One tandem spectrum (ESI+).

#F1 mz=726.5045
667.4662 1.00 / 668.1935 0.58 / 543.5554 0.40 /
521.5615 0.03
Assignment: Likely formula C38H74NO8P ([M+Na]+, ion C38H74NNaO8P+). Likely class: Glycerophospholipids. A better scan would help confirm this. (p = 0.81). RT = 16.4 min.
Fragment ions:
- m/z 667.4662 C36H69NaO7P+ (C2H5NO lost)

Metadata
Organism or sample type: Homo sapiens
Mass spectrometer: LTQ Orbitrap Velos
Study design: Lipidomics of human HEK293T cells to see how SARS-CoV-2 changes host lipids. Cells were either infected with SARS-CoV-2 or mock-infected, or transfected with individual viral proteins or an empty vector control.
Material: cells
Treatment: empty vector control (PLVX)
Time: 48 h
Strain: HEK293T
Study: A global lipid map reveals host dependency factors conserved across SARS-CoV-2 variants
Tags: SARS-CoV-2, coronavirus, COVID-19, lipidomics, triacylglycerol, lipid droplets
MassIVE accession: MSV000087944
